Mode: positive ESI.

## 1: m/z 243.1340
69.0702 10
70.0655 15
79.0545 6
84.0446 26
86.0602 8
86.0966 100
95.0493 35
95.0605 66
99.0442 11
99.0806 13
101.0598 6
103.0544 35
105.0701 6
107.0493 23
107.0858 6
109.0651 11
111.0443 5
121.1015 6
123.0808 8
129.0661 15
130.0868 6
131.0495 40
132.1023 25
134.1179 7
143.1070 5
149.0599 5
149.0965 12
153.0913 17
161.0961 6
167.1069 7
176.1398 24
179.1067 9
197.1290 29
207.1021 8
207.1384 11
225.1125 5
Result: Tentative composition C11H19N2O4+. Class: Carboxylic acids and derivatives. (p = 0.83). Eluted at 134 s.
Annotated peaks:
- m/z 69.0702 C5H9+
- m/z 70.0655 C4H8N+
- m/z 79.0545 C6H7+
- m/z 84.0446 C4H6NO+
- m/z 86.0602 C4H8NO+
- m/z 86.0966 C5H12N+
- m/z 95.0493 C6H7O+
- m/z 95.0605 C5H7N2+
- m/z 99.0442 C5H7O2+
- m/z 99.0806 C6H11O+
- m/z 101.0598 C5H9O2+
- m/z 103.0544 C8H7+
- m/z 105.0701 C8H9+
- m/z 107.0493 C7H7O+
- m/z 107.0858 C8H11+
- m/z 109.0651 C7H9O+
- m/z 111.0443 C6H7O2+
- m/z 121.1015 C9H13+
- m/z 123.0808 C8H11O+
- m/z 129.0661 C5H9N2O2+
- m/z 130.0868 C6H12NO2+
- m/z 131.0495 C9H7O+
- m/z 132.1023 C6H14NO2+
- m/z 134.1179 C6H16NO2+
- m/z 143.1070 C8H15O2+
- m/z 149.0599 C9H9O2+ (loss of C2H10N2O2)
- m/z 149.0965 C10H13O+ (loss of CH6N2O3)
- m/z 153.0913 C9H13O2+ (loss of C2H6N2O2)
- m/z 167.1069 C10H15O2+ (loss of CH4N2O2)
- m/z 197.1290 C10H17N2O2+ (loss of CH2O2)

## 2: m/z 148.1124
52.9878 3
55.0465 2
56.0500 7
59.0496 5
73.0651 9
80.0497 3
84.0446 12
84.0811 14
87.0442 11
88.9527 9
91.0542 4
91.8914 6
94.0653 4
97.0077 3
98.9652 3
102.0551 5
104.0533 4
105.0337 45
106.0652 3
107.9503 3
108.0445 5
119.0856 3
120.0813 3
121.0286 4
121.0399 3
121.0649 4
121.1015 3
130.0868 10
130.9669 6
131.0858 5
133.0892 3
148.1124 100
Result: Tentative composition C10H14N+. Eluted at 133 s.

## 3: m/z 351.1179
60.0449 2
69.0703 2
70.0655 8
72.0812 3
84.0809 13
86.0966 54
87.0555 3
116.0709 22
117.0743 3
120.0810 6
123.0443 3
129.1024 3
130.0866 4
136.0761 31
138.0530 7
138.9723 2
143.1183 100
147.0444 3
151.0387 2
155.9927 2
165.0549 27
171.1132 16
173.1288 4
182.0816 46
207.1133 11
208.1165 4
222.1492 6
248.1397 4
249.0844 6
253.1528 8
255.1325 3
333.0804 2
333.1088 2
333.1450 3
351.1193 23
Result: Ion C14H20N2NaO7+, likely [M+Na]+ of C14H20N2O7; structure open. Another ion of the same compound would help confirm this. (p = 0.79). Eluted at 136 s.
Annotated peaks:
- m/z 70.0655 C4H8N+
- m/z 84.0809 C5H10N+
- m/z 86.0966 C5H12N+
- m/z 116.0709 C5H10NO2+
- m/z 120.0810 C8H10N+
- m/z 136.0761 C8H10NO+
- m/z 138.0530 C5H9NNaO2+
- m/z 143.1183 C7H15N2O+
- m/z 165.0549 C9H9O3+
- m/z 171.1132 C8H15N2O2+
- m/z 182.0816 C9H12NO3+
- m/z 207.1133 C11H15N2O2+
- m/z 249.0844 C10H14N2NaO4+
- m/z 351.1193 precursor

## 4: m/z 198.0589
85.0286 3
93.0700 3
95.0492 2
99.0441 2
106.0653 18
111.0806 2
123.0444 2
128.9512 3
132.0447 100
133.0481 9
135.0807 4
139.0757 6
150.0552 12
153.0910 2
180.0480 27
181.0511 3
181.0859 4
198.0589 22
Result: Tentative composition C9H12NO2S+. (p = 0.60). Eluted at 54 s.
Annotated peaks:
- m/z 106.0653 C7H8N+ (loss of C2H4O2S)
- m/z 132.0447 C8H6NO+ (loss of CH6OS)
- m/z 139.0757 C8H11O2+ (loss of CHNS)
- m/z 150.0552 C8H8NO2+ (loss of CH4S)
- m/z 180.0480 C9H10NOS+ (loss of H2O)
- m/z 198.0589 precursor

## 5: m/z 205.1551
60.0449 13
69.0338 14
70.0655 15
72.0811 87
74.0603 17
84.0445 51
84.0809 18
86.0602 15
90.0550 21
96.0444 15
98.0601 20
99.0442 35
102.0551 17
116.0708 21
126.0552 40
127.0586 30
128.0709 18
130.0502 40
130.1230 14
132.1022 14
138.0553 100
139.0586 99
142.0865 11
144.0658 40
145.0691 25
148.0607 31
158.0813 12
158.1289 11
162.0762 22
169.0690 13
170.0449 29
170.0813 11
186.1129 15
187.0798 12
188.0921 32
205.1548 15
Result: Tentative composition C9H21N2O3+. Another ion of the same compound would help confirm this. Some main peaks are unassigned, so the spectrum may be mixed. Eluted at 15 s.

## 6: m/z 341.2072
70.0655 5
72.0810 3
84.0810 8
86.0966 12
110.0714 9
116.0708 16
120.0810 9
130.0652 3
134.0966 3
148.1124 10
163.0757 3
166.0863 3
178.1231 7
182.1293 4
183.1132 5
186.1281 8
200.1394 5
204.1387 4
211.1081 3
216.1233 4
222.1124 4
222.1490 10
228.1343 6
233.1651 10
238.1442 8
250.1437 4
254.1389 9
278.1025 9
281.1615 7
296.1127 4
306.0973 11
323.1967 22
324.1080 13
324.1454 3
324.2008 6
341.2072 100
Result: Tentative composition C17H29N2O5+. (p = 0.59). Eluted at 38 s.
Annotated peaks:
- m/z 70.0655 C4H8N+
- m/z 72.0810 C4H10N+
- m/z 84.0810 C5H10N+
- m/z 86.0966 C5H12N+
- m/z 116.0708 C5H10NO2+
- m/z 120.0810 C8H10N+
- m/z 130.0652 C9H8N+
- m/z 134.0966 C9H12N+
- m/z 148.1124 C10H14N+
- m/z 163.0757 C10H11O2+
- m/z 166.0863 C9H12NO2+
- m/z 178.1231 C11H16NO+
- m/z 183.1132 C9H15N2O2+
- m/z 186.1281 C13H16N+
- m/z 204.1387 C13H18NO+
- m/z 211.1081 C10H15N2O3+
- m/z 216.1233 C10H18NO4+
- m/z 222.1124 C12H16NO3+
- m/z 222.1490 C13H20NO2+
- m/z 233.1651 C14H21N2O+
- m/z 238.1442 C13H20NO3+
- m/z 250.1437 C14H20NO3+ (loss of C3H9NO2)
- m/z 254.1389 C13H20NO4+ (loss of C4H9NO)
- m/z 323.1967 C17H27N2O4+ (loss of H2O)
- m/z 341.2072 precursor

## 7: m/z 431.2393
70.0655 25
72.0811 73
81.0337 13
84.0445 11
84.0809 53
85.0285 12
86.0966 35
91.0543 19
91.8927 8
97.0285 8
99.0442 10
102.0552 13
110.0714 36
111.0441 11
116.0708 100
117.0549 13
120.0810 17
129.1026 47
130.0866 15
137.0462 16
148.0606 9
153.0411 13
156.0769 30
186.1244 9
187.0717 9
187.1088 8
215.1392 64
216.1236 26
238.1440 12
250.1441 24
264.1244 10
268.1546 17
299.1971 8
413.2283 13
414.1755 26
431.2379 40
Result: Tentative composition C20H35N2O8+. Another ion of the same compound would help confirm this. (p = 0.57). Eluted at 26 s.
Annotated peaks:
- m/z 70.0655 C4H8N+
- m/z 72.0811 C4H10N+
- m/z 81.0337 C5H5O+
- m/z 84.0445 C4H6NO+
- m/z 84.0809 C5H10N+
- m/z 85.0285 C4H5O2+
- m/z 86.0966 C5H12N+
- m/z 91.0543 C7H7+
- m/z 97.0285 C5H5O2+
- m/z 99.0442 C5H7O2+
- m/z 102.0552 C4H8NO2+
- m/z 111.0441 C6H7O2+
- m/z 116.0708 C5H10NO2+
- m/z 117.0549 C5H9O3+
- m/z 120.0810 C8H10N+
- m/z 129.1026 C6H13N2O+
- m/z 130.0866 C6H12NO2+
- m/z 148.0606 C5H10NO4+
- m/z 187.0717 C7H11N2O4+
- m/z 187.1088 C8H15N2O3+
- m/z 215.1392 C10H19N2O3+
- m/z 216.1236 C10H18NO4+
- m/z 238.1440 C13H20NO3+
- m/z 250.1441 C14H20NO3+
- m/z 268.1546 C14H22NO4+
- m/z 299.1971 C15H27N2O4+
- m/z 413.2283 C20H33N2O7+ (loss of H2O)
- m/z 431.2379 precursor

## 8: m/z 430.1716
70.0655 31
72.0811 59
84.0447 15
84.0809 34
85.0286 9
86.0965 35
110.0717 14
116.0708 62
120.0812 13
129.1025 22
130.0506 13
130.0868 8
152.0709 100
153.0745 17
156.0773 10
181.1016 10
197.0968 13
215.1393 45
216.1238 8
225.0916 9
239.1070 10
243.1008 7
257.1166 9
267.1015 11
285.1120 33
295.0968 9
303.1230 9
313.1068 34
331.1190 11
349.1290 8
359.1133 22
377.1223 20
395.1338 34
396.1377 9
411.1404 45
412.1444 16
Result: Tentative composition C19H28NO10+. (p = 0.57). Eluted at 30 s.
Annotated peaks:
- m/z 70.0655 C4H8N+
- m/z 72.0811 C4H10N+
- m/z 84.0447 C4H6NO+
- m/z 84.0809 C5H10N+
- m/z 85.0286 C4H5O2+
- m/z 86.0965 C5H12N+
- m/z 116.0708 C5H10NO2+
- m/z 120.0812 C8H10N+
- m/z 130.0506 C5H8NO3+
- m/z 130.0868 C6H12NO2+
- m/z 152.0709 C8H10NO2+
- m/z 181.1016 C14H13+
- m/z 197.0968 C14H13O+
- m/z 216.1238 C10H18NO4+
- m/z 225.0916 C15H13O2+
- m/z 239.1070 C16H15O2+
- m/z 257.1166 C16H17O3+
- m/z 267.1015 C17H15O3+
- m/z 285.1120 C17H17O4+
- m/z 295.0968 C18H15O4+
- m/z 303.1230 C17H19O5+
- m/z 313.1068 C18H17O5+
- m/z 331.1190 C18H19O6+ (loss of CH9NO4)
- m/z 349.1290 C18H21O7+ (loss of CH7NO3)
- m/z 359.1133 C19H19O7+ (loss of H9NO3)
- m/z 377.1223 C19H21O8+ (loss of 2 H2O + NH3)
- m/z 395.1338 C19H23O9+ (loss of H2O + NH3)

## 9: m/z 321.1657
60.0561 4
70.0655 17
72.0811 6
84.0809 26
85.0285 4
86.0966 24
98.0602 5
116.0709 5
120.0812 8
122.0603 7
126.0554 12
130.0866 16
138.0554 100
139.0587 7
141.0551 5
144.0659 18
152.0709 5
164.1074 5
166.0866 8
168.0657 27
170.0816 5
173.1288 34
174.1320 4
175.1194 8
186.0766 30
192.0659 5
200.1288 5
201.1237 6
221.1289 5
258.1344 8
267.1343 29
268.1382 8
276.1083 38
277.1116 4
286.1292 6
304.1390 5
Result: Ion C13H25N2O7+, likely [M+H]+ of C13H24N2O7; structure open. (p = 0.78). Eluted at 32 s.
Annotated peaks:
- m/z 70.0655 C4H8N+
- m/z 72.0811 C4H10N+
- m/z 84.0809 C5H10N+
- m/z 85.0285 C4H5O2+
- m/z 86.0966 C5H12N+
- m/z 98.0602 C5H8NO+
- m/z 116.0709 C5H10NO2+
- m/z 120.0812 C8H10N+
- m/z 122.0603 C7H8NO+
- m/z 126.0554 C6H8NO2+
- m/z 130.0866 C6H12NO2+
- m/z 138.0554 C7H8NO2+
- m/z 141.0551 C7H9O3+
- m/z 144.0659 C6H10NO3+
- m/z 152.0709 C8H10NO2+
- m/z 164.1074 C10H14NO+
- m/z 166.0866 C9H12NO2+
- m/z 168.0657 C8H10NO3+
- m/z 170.0816 C8H12NO3+
- m/z 173.1288 C8H17N2O2+
- m/z 186.0766 C8H12NO4+
- m/z 192.0659 C10H10NO3+
- m/z 200.1288 C10H18NO3+
- m/z 201.1237 C9H17N2O3+
- m/z 221.1289 C12H17N2O2+
- m/z 258.1344 C12H20NO5+ (loss of CH5NO2)
- m/z 267.1343 C13H19N2O4+ (loss of 3 H2O)
- m/z 276.1083 C11H18NO7+ (loss of C2H7N)
- m/z 286.1292 C13H20NO6+ (loss of H2O + NH3)
- m/z 304.1390 C13H22NO7+ (loss of NH3)

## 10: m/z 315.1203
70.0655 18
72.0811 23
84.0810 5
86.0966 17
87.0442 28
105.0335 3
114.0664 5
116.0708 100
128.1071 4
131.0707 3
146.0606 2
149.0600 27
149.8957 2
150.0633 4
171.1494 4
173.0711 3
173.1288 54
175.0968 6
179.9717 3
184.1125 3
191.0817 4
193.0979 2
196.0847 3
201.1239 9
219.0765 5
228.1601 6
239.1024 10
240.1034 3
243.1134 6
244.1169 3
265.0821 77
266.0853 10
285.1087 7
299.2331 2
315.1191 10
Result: Ion C13H19N2O7+, likely [M+H]+ of C13H18N2O7; structure open. This scan alone may not settle the call. (p = 0.73). Eluted at 79 s.
Annotated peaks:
- m/z 70.0655 C4H8N+
- m/z 72.0811 C4H10N+
- m/z 84.0810 C5H10N+
- m/z 86.0966 C5H12N+
- m/z 87.0442 C4H7O2+
- m/z 116.0708 C5H10NO2+
- m/z 128.1071 C7H14NO+
- m/z 149.0600 C9H9O2+
- m/z 175.0968 C8H15O4+
- m/z 201.1239 C9H17N2O3+
- m/z 219.0765 C11H11N2O3+ (loss of C2H8O4)
- m/z 239.1024 C11H15N2O4+ (loss of C2H4O3)
- m/z 265.0821 C12H13N2O5+ (loss of CH6O2)
- m/z 285.1087 C12H17N2O6+ (loss of CH2O)
- m/z 315.1191 precursor

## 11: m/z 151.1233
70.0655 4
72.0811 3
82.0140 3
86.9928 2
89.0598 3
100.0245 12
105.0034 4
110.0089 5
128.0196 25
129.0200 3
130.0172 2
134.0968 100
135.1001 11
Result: Tentative composition C9H15N2+. The call may need more than this one scan. (p = 0.82). Eluted at 107 s.
Annotated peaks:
- m/z 70.0655 C4H8N+ (loss of C5H7N)
- m/z 134.0968 C9H12N+ (loss of NH3)

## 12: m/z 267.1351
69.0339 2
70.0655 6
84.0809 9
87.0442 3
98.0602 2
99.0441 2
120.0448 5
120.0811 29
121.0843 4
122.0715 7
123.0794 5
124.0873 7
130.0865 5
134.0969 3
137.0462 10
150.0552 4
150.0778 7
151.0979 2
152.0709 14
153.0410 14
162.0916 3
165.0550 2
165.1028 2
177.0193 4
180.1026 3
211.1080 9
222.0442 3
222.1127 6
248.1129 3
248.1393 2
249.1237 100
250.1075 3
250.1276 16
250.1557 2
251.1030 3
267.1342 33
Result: Losses from the precursor: H2O to 249.1237. Candidate ion formulas, none certain: C13H19N2O4+ (score 0.61, explains 60%). Top candidate: [M+H]+ of C13H18N2O4. Under C13H19N2O4+: fragments: 249.1237 C13H17N2O3+, 222.1127 C12H16NO3+, 211.1080 C10H15N2O3+, 152.0709 C8H10NO2+, 130.0865 C6H12NO2+, 120.0811 C8H10N+, 120.0448 C7H6NO+, 84.0809 C5H10N+, 70.0655 C4H8N+. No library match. Eluted at 31 s.

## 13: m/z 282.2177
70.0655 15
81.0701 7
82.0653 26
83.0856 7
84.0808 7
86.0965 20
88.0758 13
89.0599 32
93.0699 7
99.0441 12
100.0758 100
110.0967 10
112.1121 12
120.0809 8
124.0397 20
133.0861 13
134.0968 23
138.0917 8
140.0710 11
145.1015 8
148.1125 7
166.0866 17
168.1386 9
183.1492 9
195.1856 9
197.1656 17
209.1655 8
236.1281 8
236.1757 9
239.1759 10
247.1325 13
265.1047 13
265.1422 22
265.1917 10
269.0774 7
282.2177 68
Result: Ion formula C15H28N3O2+; adduct and structure open. This scan alone may not settle the call. (p = 0.91). Eluted at 124 s.
Annotated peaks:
- m/z 70.0655 C4H8N+
- m/z 81.0701 C6H9+
- m/z 82.0653 C5H8N+
- m/z 83.0856 C6H11+
- m/z 84.0808 C5H10N+
- m/z 86.0965 C5H12N+
- m/z 88.0758 C4H10NO+
- m/z 93.0699 C7H9+
- m/z 99.0441 C5H7O2+
- m/z 100.0758 C5H10NO+
- m/z 110.0967 C7H12N+
- m/z 112.1121 C7H14N+
- m/z 120.0809 C8H10N+
- m/z 124.0397 C6H6NO2+
- m/z 134.0968 C9H12N+
- m/z 138.0917 C8H12NO+
- m/z 140.0710 C7H10NO2+
- m/z 145.1015 C11H13+
- m/z 148.1125 C10H14N+
- m/z 166.0866 C9H12NO2+
- m/z 168.1386 C10H18NO+
- m/z 183.1492 C10H19N2O+ (loss of C5H9NO)
- m/z 195.1856 C12H23N2+ (loss of C3H5NO2)
- m/z 197.1656 C11H21N2O+ (loss of C4H7NO)
- m/z 209.1655 C12H21N2O+ (loss of C3H7NO)
- m/z 236.1757 C13H22N3O+ (loss of C2H6O)
- m/z 239.1759 C13H23N2O2+ (loss of C2H5N)
- m/z 265.1917 C15H25N2O2+ (loss of NH3)
- m/z 282.2177 precursor

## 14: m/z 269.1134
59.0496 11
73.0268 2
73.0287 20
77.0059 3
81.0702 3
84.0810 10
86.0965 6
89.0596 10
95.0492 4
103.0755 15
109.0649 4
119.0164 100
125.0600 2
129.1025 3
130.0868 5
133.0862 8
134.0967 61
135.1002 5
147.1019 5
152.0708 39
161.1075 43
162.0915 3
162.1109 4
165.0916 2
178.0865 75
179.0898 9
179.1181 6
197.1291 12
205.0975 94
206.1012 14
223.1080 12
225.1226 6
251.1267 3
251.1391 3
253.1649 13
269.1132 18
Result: Ion C12H17N2O5+, likely [M+H]+ of C12H16N2O5; structure open. Class: Carboxylic acids and derivatives. (p = 0.93). Eluted at 131 s.
Ranked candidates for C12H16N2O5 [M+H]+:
- NC(CCCCn1c(C=O)ccc1C(=O)O)C(=O)O (in silico) (18%)
- other (82%)
Annotated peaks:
- m/z 59.0496 C3H7O+
- m/z 73.0287 C3H5O2+
- m/z 84.0810 C5H10N+
- m/z 86.0965 C5H12N+
- m/z 89.0596 C4H9O2+
- m/z 103.0755 C5H11O2+
- m/z 109.0649 C7H9O+
- m/z 130.0868 C6H12NO2+
- m/z 133.0862 C6H13O3+
- m/z 134.0967 C9H12N+
- m/z 152.0708 C8H10NO2+
- m/z 161.1075 C10H13N2+
- m/z 178.0865 C10H12NO2+ (loss of C2H5NO3)
- m/z 179.1181 C10H15N2O+ (loss of C2H2O4)
- m/z 197.1291 C10H17N2O2+ (loss of C2O3)
- m/z 205.0975 C11H13N2O2+ (loss of CH2O2 + H2O)
- m/z 223.1080 C11H15N2O3+ (loss of CH2O2)
- m/z 269.1132 precursor

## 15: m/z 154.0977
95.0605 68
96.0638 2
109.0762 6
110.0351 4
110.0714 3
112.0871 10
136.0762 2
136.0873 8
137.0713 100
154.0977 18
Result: [M+H]+ of C7H11N3O, probably N-Acetylhistamine, CC(=O)NCCc1c[nH]cn1. (p = 0.90). Eluted at 19 s.
Ranked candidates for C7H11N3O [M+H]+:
- N-Acetylhistamine, CC(=O)NCCc1c[nH]cn1 (90%)
- other (10%)
Annotated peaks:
- m/z 95.0605 C5H7N2+ (piece *CCc1c[nH]cn1)
- m/z 109.0762 C6H9N2+ (loss of CH3NO)
- m/z 112.0871 C5H10N3+ (loss of C2H2O)
- m/z 136.0873 C7H10N3+ (loss of H2O)
- m/z 137.0713 C7H9N2O+ (loss of NH3)
- m/z 154.0977 precursor

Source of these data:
Organism or sample type: Homo sapiens
Instrument: Q Exactive
Study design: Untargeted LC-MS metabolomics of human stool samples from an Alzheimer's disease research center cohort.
Material: stool
Study: U19 Stanford ADRC Samples
Accession: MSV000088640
